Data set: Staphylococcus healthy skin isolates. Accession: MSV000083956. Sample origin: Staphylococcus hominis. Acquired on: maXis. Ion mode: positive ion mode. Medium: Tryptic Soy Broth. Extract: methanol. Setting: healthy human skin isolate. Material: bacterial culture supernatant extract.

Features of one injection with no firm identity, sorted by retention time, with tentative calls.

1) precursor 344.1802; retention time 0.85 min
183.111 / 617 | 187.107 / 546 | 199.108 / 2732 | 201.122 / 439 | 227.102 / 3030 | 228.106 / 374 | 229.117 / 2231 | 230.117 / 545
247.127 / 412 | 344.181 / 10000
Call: Tentatively Pro-Glu-Val, CC(C)C(NC(=O)C(CCC(=O)O)NC(=O)C1CCCN1)C(=O)O or a related isomer (C15H25N3O6, [M+H]+). Likely class: Carboxylic acids and derivatives. Confidence 0.61.
Annotated peaks: 183.111 C9H15N2O2+ loss of C6H11NO4; 187.107 C8H15N2O3+ loss of C7H11NO3; 199.108 C9H15N2O3+ loss of C6H11NO3; 201.122 C9H17N2O3+ loss of C6H9NO3; 227.102 C10H15N2O4+ loss of C5H11NO2; 229.117 C10H17N2O4+ loss of C5H9NO2; 230.117 C14H16NO2+ loss of CH10N2O4; 247.127 C10H19N2O5+ loss of C5H7NO; 344.181 C15H26N3O6+ precursor
Ranked candidates for C15H25N3O6 [M+H]+: Pro-Glu-Val, CC(C)C(NC(=O)C(CCC(=O)O)NC(=O)C1CCCN1)C(=O)O (0.61); something else (0.39)

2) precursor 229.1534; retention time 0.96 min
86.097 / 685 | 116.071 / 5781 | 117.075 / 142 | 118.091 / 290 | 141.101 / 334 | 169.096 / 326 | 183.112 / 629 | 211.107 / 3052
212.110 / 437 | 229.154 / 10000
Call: Best ion formula, uncertain: C11H21N2O3+. Confidence 0.69.
Annotated peaks: 86.097 C5H12N+ loss of C6H9NO3; 116.071 C5H10NO2+ loss of C6H11NO; 141.101 C7H13N2O+ loss of C4H8O2; 169.096 C8H13N2O2+ loss of C3H8O; 183.112 C9H15N2O2+ loss of C2H6O; 229.154 C11H21N2O3+ precursor
Ranked candidates for C11H20N2O3 [M+H]+: H-Ile-Pro-OH, CCC(C)C(N)C(=O)N1CCCC1C(=O)O (0.06); Leucylproline, CC(C)CC(N)C(=O)N1CCCC1C(=O)O (0.06); something else (0.88)

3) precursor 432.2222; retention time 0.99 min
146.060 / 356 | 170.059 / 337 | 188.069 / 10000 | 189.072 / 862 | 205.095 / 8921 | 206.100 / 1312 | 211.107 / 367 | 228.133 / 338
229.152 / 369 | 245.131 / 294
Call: Tentatively CC(C)CC(NC(=O)C(N)CC(N)=O)C(=O)NC(Cc1c[nH]c2ccccc12)C(=O)O or a related isomer (C21H29N5O5, [M+H]+). Likely class: Polypeptides. Confidence 0.52.
Annotated peaks: 188.069 C11H10NO2+
Ranked candidates for C21H29N5O5 [M+H]+: CC(C)CC(NC(=O)C(N)CC(N)=O)C(=O)NC(Cc1c[nH]c2ccccc12)C(=O)O (0.23); CCC(C)C(NC(=O)C(N)CC(N)=O)C(=O)NC(Cc1c[nH]c2ccccc12)C(=O)O (0.07); something else (0.70)

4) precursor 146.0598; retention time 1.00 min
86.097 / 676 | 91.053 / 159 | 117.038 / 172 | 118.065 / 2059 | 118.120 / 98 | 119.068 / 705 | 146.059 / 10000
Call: The ion is C9H8NO+. Likely class: Indoles and derivatives. A better scan would help confirm this. Confidence 0.98.
Annotated peaks: 91.053 C7H7+ loss of C2HNO; 118.065 C8H8N+ loss of CO; 146.059 C9H8NO+ precursor

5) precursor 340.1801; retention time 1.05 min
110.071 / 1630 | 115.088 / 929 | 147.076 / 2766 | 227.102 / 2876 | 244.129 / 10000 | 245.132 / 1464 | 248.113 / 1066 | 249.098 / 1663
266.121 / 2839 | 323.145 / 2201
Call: Best ion formula, uncertain: C18H22N5O2+. A better scan would help confirm this. Some main peaks are unassigned, so the spectrum may be mixed.

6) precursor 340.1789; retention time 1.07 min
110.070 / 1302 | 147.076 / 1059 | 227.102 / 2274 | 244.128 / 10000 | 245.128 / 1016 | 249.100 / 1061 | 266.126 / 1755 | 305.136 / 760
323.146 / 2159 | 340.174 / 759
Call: Best ion formula, uncertain: C18H22N5O2+. A better scan would help confirm this.

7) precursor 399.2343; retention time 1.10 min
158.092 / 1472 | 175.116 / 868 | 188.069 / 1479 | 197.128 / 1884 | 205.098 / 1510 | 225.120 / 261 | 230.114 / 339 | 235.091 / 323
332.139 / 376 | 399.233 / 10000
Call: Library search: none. No formula scored well.

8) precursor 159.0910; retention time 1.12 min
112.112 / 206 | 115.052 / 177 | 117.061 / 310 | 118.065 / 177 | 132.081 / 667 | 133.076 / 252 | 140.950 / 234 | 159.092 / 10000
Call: [M+H]+ of C10H10N2; best candidate, uncertain: 1,5-Naphthalenediamine, Nc1cccc2c(N)cccc12. Confidence 0.53.
Annotated peaks: 118.065 C8H8N+ loss of C2H3N; 132.081 C9H10N+ loss of HCN; 133.076 C8H9N2+ loss of C2H2; 159.092 C10H11N2+ precursor
Ranked candidates for C10H10N2 [M+H]+: 1,5-Naphthalenediamine, Nc1cccc2c(N)cccc12 (0.53); 2-isocyano-N-methyl-2-phenylethenamine, [C-]#[N+]C(=CNC)c1ccccc1 (0.06); something else (0.41)

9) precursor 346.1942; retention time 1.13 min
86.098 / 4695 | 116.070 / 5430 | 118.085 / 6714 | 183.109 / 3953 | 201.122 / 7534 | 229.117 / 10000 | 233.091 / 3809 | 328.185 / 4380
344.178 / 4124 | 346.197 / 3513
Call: C15H28N3O6+; most likely C15H27N3O6 as [M+H]+. No structure assigned. A better scan would help confirm this. Confidence 0.76.
Annotated peaks: 86.098 C5H12N+; 116.070 C5H10NO2+; 118.085 C5H12NO2+; 201.122 C9H17N2O3+ loss of C6H11NO3; 229.117 C10H17N2O4+ loss of C5H11NO2; 233.091 C12H13N2O3+ loss of C3H15NO3; 328.185 C15H26N3O5+ loss of H2O; 346.197 C15H28N3O6+ precursor
Ranked candidates for C15H27N3O6 [M+H]+: Glu-Val-Val, CC(C)C(NC(=O)C(NC(=O)C(N)CCC(=O)O)C(C)C)C(=O)O (0.26); something else (0.74)

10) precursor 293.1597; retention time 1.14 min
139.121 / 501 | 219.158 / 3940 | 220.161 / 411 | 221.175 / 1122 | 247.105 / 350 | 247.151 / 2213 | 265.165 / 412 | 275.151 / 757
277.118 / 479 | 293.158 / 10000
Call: Best ion formula, uncertain: C14H21N4O3+.

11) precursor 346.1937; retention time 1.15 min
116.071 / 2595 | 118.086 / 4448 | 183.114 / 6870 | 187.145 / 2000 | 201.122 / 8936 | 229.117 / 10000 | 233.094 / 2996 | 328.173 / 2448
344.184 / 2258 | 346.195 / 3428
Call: C15H28N3O6+; most likely C15H27N3O6 as [M+H]+. No structure assigned. Confidence 0.77.
Annotated peaks: 116.071 C5H10NO2+; 118.086 C5H12NO2+; 183.114 C9H15N2O2+ loss of C6H13NO4; 187.145 C9H19N2O2+ loss of C6H9NO4; 201.122 C9H17N2O3+ loss of C6H11NO3; 229.117 C10H17N2O4+ loss of C5H11NO2; 233.094 C12H13N2O3+ loss of C3H15NO3; 346.195 C15H28N3O6+ precursor
Ranked candidates for C15H27N3O6 [M+H]+: Glu-Val-Val, CC(C)C(NC(=O)C(NC(=O)C(N)CCC(=O)O)C(C)C)C(=O)O (0.36); something else (0.64)

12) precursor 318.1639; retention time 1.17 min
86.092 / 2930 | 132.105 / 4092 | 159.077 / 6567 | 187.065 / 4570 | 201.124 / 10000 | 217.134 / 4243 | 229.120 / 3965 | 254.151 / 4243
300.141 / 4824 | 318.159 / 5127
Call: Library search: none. No formula scored well. Mass differences fit CH2O2 + H2O to 254.151.

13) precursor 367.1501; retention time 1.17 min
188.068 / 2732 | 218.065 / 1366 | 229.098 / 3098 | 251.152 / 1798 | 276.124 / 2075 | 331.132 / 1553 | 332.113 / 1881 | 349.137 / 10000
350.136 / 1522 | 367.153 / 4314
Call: C17H23N2O7+; most likely C17H22N2O7 as [M+H]+. No structure assigned. A better scan would help confirm this. Confidence 0.92.
Annotated peaks: 218.065 C8H12NO6+ loss of C9H11NO; 229.098 C13H13N2O2+ loss of C4H10O5; 276.124 C15H18NO4+ loss of C2H5NO3; 331.132 C17H19N2O5+ loss of 2 H2O; 332.113 C17H18NO6+ loss of H2O + NH3; 349.137 C17H21N2O6+ loss of H2O; 367.153 C17H23N2O7+ precursor

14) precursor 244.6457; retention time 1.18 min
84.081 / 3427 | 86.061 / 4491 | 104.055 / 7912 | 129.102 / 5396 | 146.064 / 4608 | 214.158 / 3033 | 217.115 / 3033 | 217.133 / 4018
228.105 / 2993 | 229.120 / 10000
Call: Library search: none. No formula scored well.

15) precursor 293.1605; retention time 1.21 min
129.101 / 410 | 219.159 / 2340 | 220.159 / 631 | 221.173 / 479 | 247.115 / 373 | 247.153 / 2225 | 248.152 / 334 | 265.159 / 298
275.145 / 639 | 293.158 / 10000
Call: Best ion formula, uncertain: C14H21N4O3+. Confidence 0.78.
Annotated peaks: 129.101 C6H13N2O+ loss of C8H8N2O2; 219.159 C12H19N4+ loss of C2H2O3; 247.153 C13H19N4O+ loss of CH2O2; 293.158 C14H21N4O3+ precursor

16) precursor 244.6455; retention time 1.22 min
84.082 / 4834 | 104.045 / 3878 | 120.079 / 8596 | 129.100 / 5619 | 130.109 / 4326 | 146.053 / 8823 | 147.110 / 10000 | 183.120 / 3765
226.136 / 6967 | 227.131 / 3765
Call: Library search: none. No formula scored well.

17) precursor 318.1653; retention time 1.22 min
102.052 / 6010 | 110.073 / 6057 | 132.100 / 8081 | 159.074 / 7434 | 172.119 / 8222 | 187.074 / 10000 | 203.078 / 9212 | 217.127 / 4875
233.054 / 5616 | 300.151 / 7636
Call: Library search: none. No formula scored well.

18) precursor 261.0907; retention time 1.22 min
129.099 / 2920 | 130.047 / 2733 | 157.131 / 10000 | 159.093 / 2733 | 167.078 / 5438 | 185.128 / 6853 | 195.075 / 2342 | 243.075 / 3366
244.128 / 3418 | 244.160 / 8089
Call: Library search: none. No formula scored well.

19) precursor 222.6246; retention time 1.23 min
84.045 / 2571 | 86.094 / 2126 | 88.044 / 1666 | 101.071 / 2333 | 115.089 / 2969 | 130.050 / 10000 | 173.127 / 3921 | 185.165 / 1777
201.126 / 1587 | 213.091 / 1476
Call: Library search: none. No formula scored well.

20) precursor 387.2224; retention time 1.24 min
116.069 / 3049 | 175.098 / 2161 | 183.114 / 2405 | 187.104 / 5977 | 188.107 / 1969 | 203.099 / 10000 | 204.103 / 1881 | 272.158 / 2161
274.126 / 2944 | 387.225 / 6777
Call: C17H31N4O6+; most likely C17H30N4O6 as [M+H]+. No structure assigned. A better scan would help confirm this. Confidence 0.83.
Annotated peaks: 116.069 C5H10NO2+; 183.114 C9H15N2O2+; 272.158 C12H22N3O4+ loss of C5H9NO2; 274.126 C12H20NO6+ loss of C5H11N3; 387.225 C17H31N4O6+ precursor

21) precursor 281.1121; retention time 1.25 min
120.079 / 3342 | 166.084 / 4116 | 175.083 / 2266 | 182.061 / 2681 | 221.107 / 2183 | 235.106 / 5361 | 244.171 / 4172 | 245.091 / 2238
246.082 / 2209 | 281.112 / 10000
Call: Tentatively Asp-Phe, NC(CC(=O)O)C(=O)NC(Cc1ccccc1)C(=O)O or a related isomer (C13H16N2O5, [M+H]+). Confidence 0.58.
Annotated peaks: 120.079 C8H10N+ loss of C5H7NO5; 166.084 C9H12NO2+ loss of C4H5NO3; 182.061 C12H8NO+ loss of CH9NO4; 235.106 C12H15N2O3+ loss of CH2O2; 245.091 C13H13N2O3+ loss of 2 H2O; 281.112 C13H17N2O5+ precursor
Ranked candidates for C13H16N2O5 [M+H]+: Asp-Phe, NC(CC(=O)O)C(=O)NC(Cc1ccccc1)C(=O)O (0.58); H-phe-asp-oh, NC(Cc1ccccc1)C(=O)NC(CC(=O)O)C(=O)O (0.14); beta-aspartyl-phenylalanine, NC(CC(=O)NC(Cc1ccccc1)C(=O)O)C(=O)O (0.05); something else (0.23)

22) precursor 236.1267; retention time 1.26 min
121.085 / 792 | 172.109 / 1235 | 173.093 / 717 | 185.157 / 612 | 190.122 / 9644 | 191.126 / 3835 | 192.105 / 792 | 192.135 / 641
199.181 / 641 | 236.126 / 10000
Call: C13H18NO3+; most likely C13H17NO3 as [M+H]+. No structure assigned. Confidence 0.81.
Annotated peaks: 121.085 C5H13O3+ loss of C8H5N; 190.122 C12H16NO+ loss of CH2O2; 236.126 C13H18NO3+ precursor

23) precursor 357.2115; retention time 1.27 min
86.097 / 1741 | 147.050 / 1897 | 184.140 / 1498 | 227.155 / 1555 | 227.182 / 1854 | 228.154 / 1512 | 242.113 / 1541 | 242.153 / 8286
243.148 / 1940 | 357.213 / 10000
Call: Best ion formula, uncertain: C16H29N4O5+. The call may need more than this one scan. Confidence 0.69.
Annotated peaks: 86.097 C5H12N+; 227.155 C15H19N2+ loss of CH10N2O5; 242.113 C10H16N3O4+ loss of C6H13NO; 243.148 C15H19N2O+ loss of CH10N2O4; 357.213 C16H29N4O5+ precursor
Ranked candidates for C16H28N4O5 [M+H]+: CC(C)CC(N)C(=O)NCC(=O)N1CCCC1C(=O)NC(C)C(=O)O (in silico) (0.06); CCC(C)C(N)C(=O)NCC(=O)N1CCCC1C(=O)NC(C)C(=O)O (in silico) (0.05); something else (0.89)

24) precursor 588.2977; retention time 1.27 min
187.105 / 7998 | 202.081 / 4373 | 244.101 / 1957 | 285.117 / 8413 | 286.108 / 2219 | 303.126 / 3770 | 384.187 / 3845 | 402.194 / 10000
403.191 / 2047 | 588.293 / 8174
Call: Best ion formula, uncertain: C24H42N7O10+. Confidence 0.78.

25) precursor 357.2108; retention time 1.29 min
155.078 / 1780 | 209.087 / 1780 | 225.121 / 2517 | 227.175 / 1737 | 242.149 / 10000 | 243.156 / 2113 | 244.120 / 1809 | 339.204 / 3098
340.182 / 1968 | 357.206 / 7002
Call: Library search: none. Candidate ion formulas, none certain: C16H29N4O5+ 0.50. Mass differences fit NH3 to 340.182, H2O to 339.204.

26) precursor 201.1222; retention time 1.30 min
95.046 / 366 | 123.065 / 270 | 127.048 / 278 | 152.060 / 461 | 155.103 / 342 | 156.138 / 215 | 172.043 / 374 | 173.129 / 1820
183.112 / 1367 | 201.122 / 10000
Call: Best ion formula, uncertain: C9H17N2O3+. Confidence 0.51.
Annotated peaks: 173.129 C8H17N2O2+ loss of CO; 183.112 C9H15N2O2+ loss of H2O; 201.122 C9H17N2O3+ precursor

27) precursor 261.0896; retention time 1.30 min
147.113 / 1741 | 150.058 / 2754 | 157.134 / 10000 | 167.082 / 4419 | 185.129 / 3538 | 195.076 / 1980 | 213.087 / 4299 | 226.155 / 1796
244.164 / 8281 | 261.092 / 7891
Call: C10H17N2O4S+; most likely C10H16N2O4S as [M+H]+. No structure assigned. Confidence 0.81.
Annotated peaks: 147.113 C6H15N2O2+ loss of C4H2O2S; 150.058 C5H12NO2S+ loss of C5H5NO2; 157.134 C8H17N2O+ loss of C2O3S; 167.082 C8H11N2O2+ loss of C2H6O2S; 185.129 C9H17N2O2+ loss of CO2S; 195.076 C9H11N2O3+ loss of CH6OS; 213.087 C9H13N2O4+ loss of CH4S; 261.092 C10H17N2O4S+ precursor

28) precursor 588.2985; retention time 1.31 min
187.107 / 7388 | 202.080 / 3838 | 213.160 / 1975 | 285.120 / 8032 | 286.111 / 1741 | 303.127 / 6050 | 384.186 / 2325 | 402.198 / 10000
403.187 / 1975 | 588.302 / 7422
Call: Best ion formula, uncertain: C24H42N7O10+. A better scan would help confirm this. Confidence 0.76.
Annotated peaks: 187.107 C8H15N2O3+; 213.160 C11H21N2O2+; 403.187 C21H27N2O6+ loss of C3H15N5O4; 588.302 C24H42N7O10+ precursor

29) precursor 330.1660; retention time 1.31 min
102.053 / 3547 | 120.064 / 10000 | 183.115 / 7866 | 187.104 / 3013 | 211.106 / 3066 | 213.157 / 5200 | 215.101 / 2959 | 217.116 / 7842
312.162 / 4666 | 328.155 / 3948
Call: Best ion formula, uncertain: C19H24NO4+. A better scan would help confirm this.

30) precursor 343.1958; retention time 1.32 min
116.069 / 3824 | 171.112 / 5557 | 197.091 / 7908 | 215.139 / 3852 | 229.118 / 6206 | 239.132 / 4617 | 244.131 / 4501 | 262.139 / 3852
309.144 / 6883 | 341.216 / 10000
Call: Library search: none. No formula scored well. Fragments with one fitting formula: 116.069 C5H10NO2+.

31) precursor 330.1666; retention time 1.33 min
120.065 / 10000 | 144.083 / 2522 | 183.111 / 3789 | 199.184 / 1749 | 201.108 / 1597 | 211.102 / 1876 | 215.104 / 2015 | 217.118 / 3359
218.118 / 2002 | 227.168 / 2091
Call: Best ion formula, uncertain: C14H24N3O6+. A better scan would help confirm this. Confidence 0.72.
Annotated peaks: 120.065 C4H10NO3+; 183.111 C9H15N2O2+ loss of C5H9NO4; 215.104 C9H15N2O4+ loss of C5H9NO2; 217.118 C9H17N2O4+ loss of C5H7NO2; 218.118 C13H16NO2+ loss of CH8N2O4

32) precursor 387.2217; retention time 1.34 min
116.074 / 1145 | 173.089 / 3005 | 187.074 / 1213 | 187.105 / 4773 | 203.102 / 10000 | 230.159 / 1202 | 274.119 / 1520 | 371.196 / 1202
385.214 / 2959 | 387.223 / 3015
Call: C17H31N4O6+; most likely C17H30N4O6 as [M+H]+. No structure assigned. Likely class: Polypeptides. A better scan would help confirm this. Confidence 0.89.
Annotated peaks: 187.074 C12H11O2+; 187.105 C8H15N2O3+; 203.102 C8H15N2O4+ loss of C9H16N2O2; 274.119 C14H16N3O3+ loss of C3H15NO3; 371.196 C16H27N4O6+ loss of CH4; 387.223 C17H31N4O6+ precursor

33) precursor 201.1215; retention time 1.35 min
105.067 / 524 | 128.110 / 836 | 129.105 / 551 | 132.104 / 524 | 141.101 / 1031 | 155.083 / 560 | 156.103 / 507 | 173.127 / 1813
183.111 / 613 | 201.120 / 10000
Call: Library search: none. No formula scored well. Mass differences fit H2O to 183.111, CO to 173.127, C2H4O2 to 141.101.

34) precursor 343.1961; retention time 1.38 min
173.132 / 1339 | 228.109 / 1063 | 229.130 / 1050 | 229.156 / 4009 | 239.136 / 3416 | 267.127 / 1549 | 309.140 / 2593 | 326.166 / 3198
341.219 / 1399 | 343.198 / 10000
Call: Best ion formula, uncertain: C15H27N4O5+. A better scan would help confirm this. Confidence 0.73.
Annotated peaks: 173.132 C13H17+ loss of C2H10N4O5; 229.130 C9H17N4O3+ loss of C6H10O2; 229.156 C11H21N2O3+ loss of C4H6N2O2; 343.198 C15H27N4O5+ precursor
